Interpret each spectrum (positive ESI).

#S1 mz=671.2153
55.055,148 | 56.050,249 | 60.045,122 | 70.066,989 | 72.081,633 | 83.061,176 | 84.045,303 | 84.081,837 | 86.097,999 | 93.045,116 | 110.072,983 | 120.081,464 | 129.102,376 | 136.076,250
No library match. Tentative formulas, best first: C24H40N4O16P+ (score 0.31, explains 100%). Fragments with one fitting formula: 120.081 C8H10N+, 110.072 C5H8N3+, 93.045 C5H5N2+, 86.097 C5H12N+, 84.081 C5H10N+, 84.045 C4H6NO+, 83.061 C4H7N2+, 72.081 C4H10N+, 70.066 C4H8N+, 60.045 C2H6NO+, 56.050 C3H6N+, 55.055 C4H7+. Commonly read as 120.081 (phenylalanine immonium), 110.072 (histidine immonium), 86.097 (leucine or isoleucine immonium), though other structures fit. Retention 2.7 min.

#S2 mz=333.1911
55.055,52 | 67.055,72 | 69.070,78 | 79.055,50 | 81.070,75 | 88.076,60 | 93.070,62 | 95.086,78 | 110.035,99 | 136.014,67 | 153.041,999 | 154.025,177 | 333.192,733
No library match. Tentative formulas, best first: C17H25N4O3+ (score 0.45, explains 97%). Fragments with one fitting formula: 110.035 C4H4N3O+, 95.086 C7H11+, 93.070 C7H9+, 88.076 C4H10NO+, 81.070 C6H9+, 69.070 C5H9+, 67.055 C5H7+, 55.055 C4H7+. Retention 2.7 min.

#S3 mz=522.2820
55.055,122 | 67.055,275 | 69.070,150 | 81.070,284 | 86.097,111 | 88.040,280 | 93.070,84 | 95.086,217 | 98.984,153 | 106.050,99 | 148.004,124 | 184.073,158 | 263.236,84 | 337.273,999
Probably LPS 18:2, C24H44NO9P, as [M+H]+. Retention 2.7 min.
Peak assignments: 55.055: C4H7+; 67.055: C5H7+; 69.070: C5H9+; 81.070: C6H9+; 86.097: C5H12N+; 88.040: C3H6NO2+; 93.070: C7H9+; 95.086: C7H11+; 98.984: H4O4P+; 106.050: C3H8NO3+; 184.073: C5H15NO4P+; 263.236: C18H31O+; 337.273: C21H37O3+

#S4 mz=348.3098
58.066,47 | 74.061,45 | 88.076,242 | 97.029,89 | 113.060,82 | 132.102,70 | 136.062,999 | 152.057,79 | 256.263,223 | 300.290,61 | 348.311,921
Best ion formula, uncertain: C19H42NO4+. A better scan would help confirm this. Retention 2.7 min.

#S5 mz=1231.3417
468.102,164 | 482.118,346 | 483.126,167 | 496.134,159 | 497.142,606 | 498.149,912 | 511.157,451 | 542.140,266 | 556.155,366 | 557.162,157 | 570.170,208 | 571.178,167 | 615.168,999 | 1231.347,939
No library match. No formula scored well. Retention 2.8 min.

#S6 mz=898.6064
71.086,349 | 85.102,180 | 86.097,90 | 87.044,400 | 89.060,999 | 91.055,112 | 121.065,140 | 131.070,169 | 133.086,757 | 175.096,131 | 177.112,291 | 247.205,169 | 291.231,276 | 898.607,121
[M+NH4]+ of C45H84O16; a weak lead is CCCCCCCCCc1ccc(OCCOCCOCCOCCOCCOCCOCCOCCOCCOCCOCCOCCOCCOCCOCCO)cc1 or something close to it. Retention 3.0 min.
Peak assignments: 71.086: C5H11+; 85.102: C6H13+; 87.044: C4H7O2+; 89.060: C4H9O2+; 91.055: C7H7+; 121.065: C8H9O+; 131.070: C6H11O3+; 133.086: C6H13O3+; 175.096: C8H15O4+; 177.112: C8H17O4+; 247.205: C17H27O+; 291.231: C19H31O2+; 898.607: precursor
Candidates for C45H84O16 [M+NH4]+, with the chance of each: CCCCCCCCCc1ccc(OCCOCCOCCOCCOCCOCCOCCOCCOCCOCCOCCOCCOCCOCCOCCO)cc1 (0.39); CCC(C)CCC(CC)c1ccc(OCCOCCOCCOCCOCCOCCOCCOCCOCCOCCOCCOCCOCCOCCOCCO)cc1 (0.04); none of these (0.57)

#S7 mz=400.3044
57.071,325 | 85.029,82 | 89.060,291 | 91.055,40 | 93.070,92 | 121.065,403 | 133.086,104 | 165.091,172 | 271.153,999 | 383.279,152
[M+NH4]+ of C22H38O5, probably Triton X-45(n=4), CC(C)(C)CC(C)(C)c1ccc(OCCOCCOCCOCCO)cc1. Likely class: Benzene and substituted derivatives. Retention 3.0 min.
Peak assignments: 57.071: C4H9+; 85.029: C4H5O2+; 91.055: C7H7+; 93.070: C7H9+; 121.065: C8H9O+; 165.091: C10H13O2+; 271.153: C14H23O5+; 383.279: C22H39O5+ loss of NH3
Candidates for C22H38O5 [M+NH4]+, with the chance of each: Triton X-45(n=4), CC(C)(C)CC(C)(C)c1ccc(OCCOCCOCCOCCO)cc1 (0.79); none of these (0.21)

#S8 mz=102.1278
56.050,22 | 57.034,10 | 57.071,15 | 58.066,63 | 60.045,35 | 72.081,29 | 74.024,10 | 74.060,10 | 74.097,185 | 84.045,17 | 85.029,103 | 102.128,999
[M+H]+ of C6H15N; best candidate, uncertain: Triethylamine, CCN(CC)CC. Likely class: Organonitrogen compounds. Retention 3.1 min.
Peak assignments: 57.071: C4H9+ loss of C2H7N; 58.066: C3H8N+ loss of C3H8; 72.081: C4H10N+ loss of C2H6; 74.097: C4H12N+ loss of C2H4; 102.128: precursor
Candidates for C6H15N [M+H]+, with the chance of each: Triethylamine, CCN(CC)CC (0.70); hexylamine, CCCCCCN (0.05); none of these (0.25)

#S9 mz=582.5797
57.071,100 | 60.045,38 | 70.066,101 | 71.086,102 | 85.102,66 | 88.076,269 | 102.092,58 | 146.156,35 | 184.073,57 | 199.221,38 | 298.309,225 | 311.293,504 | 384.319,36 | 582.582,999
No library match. No formula scored well. Fragments with one fitting formula: 102.092 C5H12NO+, 88.076 C4H10NO+, 85.102 C6H13+, 71.086 C5H11+, 70.066 C4H8N+, 60.045 C2H6NO+, 57.071 C4H9+. Commonly read as 70.066 (proline immonium), though other structures fit. Retention 3.9 min.

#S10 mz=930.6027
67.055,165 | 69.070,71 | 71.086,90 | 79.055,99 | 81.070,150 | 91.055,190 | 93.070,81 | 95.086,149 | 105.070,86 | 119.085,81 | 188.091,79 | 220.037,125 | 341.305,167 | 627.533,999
C49H89NO13P+; most likely C49H88NO13P as [M+H]+. No structure assigned. Retention 4.0 min.

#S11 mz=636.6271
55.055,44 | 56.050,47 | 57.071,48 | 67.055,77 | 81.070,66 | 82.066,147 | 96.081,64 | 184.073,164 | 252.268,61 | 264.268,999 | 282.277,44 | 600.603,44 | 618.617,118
Tentatively the lipid Cer 41:1;O2 (C41H81NO3, [M+H]+). Retention 4.4 min.
Peak assignments: 55.055: C4H7+; 56.050: C3H6N+; 57.071: C4H9+; 67.055: C5H7+; 81.070: C6H9+; 82.066: C5H8N+; 96.081: C6H10N+; 264.268: C18H34N+; 618.617: C41H80NO2+ loss of H2O

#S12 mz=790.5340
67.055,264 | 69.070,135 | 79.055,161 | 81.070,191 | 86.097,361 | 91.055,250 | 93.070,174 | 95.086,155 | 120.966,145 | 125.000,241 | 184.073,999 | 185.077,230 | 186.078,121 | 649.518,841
Best ion formula, uncertain: C45H77NO8P+. Likely class: Glycerophospholipids. Retention 4.6 min.
Peak assignments: 67.055: C5H7+; 69.070: C5H9+; 79.055: C6H7+; 81.070: C6H9+; 86.097: C5H12N+; 91.055: C7H7+; 93.070: C7H9+; 95.086: C7H11+; 125.000: C2H6O4P+; 184.073: C5H15NO4P+

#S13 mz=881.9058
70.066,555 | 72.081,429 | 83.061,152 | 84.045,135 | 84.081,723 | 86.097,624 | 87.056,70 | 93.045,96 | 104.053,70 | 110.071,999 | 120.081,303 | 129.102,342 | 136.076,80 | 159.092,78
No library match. No formula scored well. Fragments with one fitting formula: 159.092 C10H11N2+, 120.081 C8H10N+, 110.071 C5H8N3+, 93.045 C5H5N2+, 87.056 C3H7N2O+, 86.097 C5H12N+, 84.081 C5H10N+, 84.045 C4H6NO+, 83.061 C4H7N2+, 72.081 C4H10N+, 70.066 C4H8N+. Commonly read as 120.081 (phenylalanine immonium), 110.071 (histidine immonium), 86.097 (leucine or isoleucine immonium), though other structures fit. Retention 5.8 min.

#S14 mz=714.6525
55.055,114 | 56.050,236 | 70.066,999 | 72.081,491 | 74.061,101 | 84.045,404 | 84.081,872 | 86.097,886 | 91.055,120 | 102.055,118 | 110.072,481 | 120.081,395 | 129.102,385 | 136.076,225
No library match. No formula scored well. Fragments with one fitting formula: 120.081 C8H10N+, 110.072 C5H8N3+, 102.055 C4H8NO2+, 91.055 C7H7+, 86.097 C5H12N+, 84.081 C5H10N+, 84.045 C4H6NO+, 74.061 C3H8NO+, 72.081 C4H10N+, 70.066 C4H8N+, 56.050 C3H6N+, 55.055 C4H7+. Commonly read as 120.081 (phenylalanine immonium), 110.072 (histidine immonium), 84.081 (lysine or pipecolate immonium), though other structures fit. Retention 5.8 min.

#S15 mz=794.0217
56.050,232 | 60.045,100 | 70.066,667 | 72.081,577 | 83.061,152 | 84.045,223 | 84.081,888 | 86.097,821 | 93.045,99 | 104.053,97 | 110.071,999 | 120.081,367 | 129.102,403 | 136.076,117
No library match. No formula scored well. Fragments with one fitting formula: 120.081 C8H10N+, 110.071 C5H8N3+, 93.045 C5H5N2+, 86.097 C5H12N+, 84.081 C5H10N+, 84.045 C4H6NO+, 83.061 C4H7N2+, 72.081 C4H10N+, 70.066 C4H8N+, 60.045 C2H6NO+, 56.050 C3H6N+. Commonly read as 120.081 (phenylalanine immonium), 110.071 (histidine immonium), 86.097 (leucine or isoleucine immonium), though other structures fit. Retention 5.9 min.

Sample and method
Organism or sample type: Golden Syrian hamster
Instrument: Q Exactive Plus
Run details: treatment: no antibiotics; material: liver; health: infected with Leishmania donovani; method: C8 column, positive mode, Q Exactive Plus
Project: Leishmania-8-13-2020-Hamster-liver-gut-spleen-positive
